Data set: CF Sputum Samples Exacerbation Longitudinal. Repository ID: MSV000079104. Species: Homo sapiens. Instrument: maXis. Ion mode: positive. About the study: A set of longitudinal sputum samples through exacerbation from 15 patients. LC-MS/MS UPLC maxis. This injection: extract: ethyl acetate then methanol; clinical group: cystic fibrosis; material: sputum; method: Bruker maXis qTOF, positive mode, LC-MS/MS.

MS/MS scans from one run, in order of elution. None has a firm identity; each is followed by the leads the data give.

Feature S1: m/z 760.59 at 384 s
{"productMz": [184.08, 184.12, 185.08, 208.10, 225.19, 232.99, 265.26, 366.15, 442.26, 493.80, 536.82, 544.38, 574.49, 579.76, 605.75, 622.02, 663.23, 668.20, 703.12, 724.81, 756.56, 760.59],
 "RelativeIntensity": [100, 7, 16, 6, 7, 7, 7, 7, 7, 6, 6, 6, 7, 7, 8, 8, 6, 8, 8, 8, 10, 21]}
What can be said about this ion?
C42H83NO8P+; most likely C42H82NO8P as [M+H]+. No structure assigned. Likely class: Glycerophospholipids. (p = 0.75)

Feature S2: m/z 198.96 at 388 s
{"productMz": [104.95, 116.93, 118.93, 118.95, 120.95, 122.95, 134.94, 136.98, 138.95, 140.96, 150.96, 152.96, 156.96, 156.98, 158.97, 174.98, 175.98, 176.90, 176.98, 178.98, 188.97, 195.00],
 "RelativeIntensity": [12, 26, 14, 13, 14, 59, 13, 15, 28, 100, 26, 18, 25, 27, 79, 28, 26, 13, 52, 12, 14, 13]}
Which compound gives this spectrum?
Likely inorganic or metal-containing ion. (p = 0.80)

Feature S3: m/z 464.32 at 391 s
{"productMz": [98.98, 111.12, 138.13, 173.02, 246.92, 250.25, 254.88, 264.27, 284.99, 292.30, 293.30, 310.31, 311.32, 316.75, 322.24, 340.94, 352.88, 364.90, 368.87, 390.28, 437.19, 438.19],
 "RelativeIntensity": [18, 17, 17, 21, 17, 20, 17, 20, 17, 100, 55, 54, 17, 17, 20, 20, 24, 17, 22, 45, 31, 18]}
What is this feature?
Tentative composition C23H47NO6P+. This scan alone may not settle the call.

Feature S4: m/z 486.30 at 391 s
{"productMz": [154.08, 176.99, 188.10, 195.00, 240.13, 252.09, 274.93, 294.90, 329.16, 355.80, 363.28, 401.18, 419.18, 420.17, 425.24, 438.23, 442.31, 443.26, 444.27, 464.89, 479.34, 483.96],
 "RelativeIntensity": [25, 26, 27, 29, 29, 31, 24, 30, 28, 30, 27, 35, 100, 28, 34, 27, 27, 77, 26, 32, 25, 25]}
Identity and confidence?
Tentative composition C23H46NNaO6P+. Another ion of the same compound would help confirm this.

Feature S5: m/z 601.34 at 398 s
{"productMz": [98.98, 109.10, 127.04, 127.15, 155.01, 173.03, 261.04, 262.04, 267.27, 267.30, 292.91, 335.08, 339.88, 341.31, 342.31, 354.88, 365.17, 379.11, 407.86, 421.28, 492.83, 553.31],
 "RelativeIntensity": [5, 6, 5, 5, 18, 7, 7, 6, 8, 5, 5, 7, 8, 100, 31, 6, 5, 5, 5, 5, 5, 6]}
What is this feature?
A weak lead: LPI 18:0, C27H53O12P, [M+H]+. This scan alone may not settle the call. (p = 0.69)

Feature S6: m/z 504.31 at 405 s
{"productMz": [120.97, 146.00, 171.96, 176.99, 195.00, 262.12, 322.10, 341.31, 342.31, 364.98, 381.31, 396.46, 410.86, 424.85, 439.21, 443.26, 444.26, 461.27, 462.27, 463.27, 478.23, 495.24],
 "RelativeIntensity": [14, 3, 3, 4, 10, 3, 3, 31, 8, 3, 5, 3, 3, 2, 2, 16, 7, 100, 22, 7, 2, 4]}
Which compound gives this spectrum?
Tentative composition C23H48NNaO7P+. This scan alone may not settle the call. (p = 0.62)

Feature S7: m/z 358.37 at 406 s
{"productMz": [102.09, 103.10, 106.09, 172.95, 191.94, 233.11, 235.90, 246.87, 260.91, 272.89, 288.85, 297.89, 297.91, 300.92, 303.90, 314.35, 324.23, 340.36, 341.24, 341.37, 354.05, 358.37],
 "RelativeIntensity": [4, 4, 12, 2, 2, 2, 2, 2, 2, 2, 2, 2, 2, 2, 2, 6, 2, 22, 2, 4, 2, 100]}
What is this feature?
Tentative composition C22H48NO2+.

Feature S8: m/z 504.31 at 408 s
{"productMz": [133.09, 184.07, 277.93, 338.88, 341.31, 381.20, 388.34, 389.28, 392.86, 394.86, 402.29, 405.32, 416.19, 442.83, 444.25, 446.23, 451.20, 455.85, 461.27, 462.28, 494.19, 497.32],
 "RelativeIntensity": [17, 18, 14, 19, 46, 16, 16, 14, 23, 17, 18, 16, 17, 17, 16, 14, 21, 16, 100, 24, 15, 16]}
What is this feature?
Tentative composition C23H48NNaO7P+. This scan alone may not settle the call.

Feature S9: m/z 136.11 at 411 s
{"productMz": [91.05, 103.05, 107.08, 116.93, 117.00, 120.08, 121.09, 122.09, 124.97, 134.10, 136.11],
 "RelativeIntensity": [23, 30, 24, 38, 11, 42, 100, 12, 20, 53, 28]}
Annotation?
Tentative composition C9H14N+.

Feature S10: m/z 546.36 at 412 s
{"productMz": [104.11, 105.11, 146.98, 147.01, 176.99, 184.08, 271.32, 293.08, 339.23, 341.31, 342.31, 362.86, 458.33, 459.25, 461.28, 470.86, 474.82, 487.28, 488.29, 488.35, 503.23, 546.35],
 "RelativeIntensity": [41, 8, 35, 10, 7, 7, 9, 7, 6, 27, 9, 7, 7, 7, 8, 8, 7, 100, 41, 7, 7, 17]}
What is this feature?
A weak lead: LPC 18:0, C26H54NO7P, [M+Na]+.

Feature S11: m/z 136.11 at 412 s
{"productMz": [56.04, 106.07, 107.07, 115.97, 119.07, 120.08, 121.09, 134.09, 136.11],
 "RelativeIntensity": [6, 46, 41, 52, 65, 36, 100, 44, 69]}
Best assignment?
Tentative composition C9H14N+.

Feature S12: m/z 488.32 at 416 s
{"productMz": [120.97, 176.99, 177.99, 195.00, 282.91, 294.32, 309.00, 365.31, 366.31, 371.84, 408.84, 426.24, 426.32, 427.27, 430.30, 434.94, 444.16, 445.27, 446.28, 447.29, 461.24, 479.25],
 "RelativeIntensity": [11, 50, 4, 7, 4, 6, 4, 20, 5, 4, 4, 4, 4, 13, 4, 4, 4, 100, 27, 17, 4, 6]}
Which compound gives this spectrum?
Tentative composition C23H48NNaO6P+.

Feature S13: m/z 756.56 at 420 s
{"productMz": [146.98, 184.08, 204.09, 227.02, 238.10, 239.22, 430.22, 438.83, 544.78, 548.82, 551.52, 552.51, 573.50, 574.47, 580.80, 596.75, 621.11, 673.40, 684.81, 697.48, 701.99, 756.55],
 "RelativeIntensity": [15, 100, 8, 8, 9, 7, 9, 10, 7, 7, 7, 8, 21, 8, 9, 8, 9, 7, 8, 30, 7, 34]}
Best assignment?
C42H79NO8P+; most likely C42H78NO8P as [M+H]+. No structure assigned. (p = 0.75)

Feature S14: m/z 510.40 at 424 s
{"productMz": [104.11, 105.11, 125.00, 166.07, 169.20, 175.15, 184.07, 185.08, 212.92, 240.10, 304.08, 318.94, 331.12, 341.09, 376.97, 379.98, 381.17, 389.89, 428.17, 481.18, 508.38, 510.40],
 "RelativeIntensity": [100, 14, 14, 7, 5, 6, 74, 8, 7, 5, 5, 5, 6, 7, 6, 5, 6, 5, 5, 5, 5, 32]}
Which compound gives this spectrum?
C26H57NO6P+; most likely C26H56NO6P as [M+H]+. No structure assigned. Likely class: Glycerophospholipids. (p = 0.81)

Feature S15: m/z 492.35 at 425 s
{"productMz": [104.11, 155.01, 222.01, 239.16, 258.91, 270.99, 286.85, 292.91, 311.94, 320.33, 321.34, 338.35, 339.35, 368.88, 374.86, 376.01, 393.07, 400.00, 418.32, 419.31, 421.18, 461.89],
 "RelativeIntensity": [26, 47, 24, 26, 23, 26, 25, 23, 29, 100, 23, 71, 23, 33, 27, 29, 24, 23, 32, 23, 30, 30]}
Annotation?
Tentative composition C25H51NO6P+. This scan alone may not settle the call.
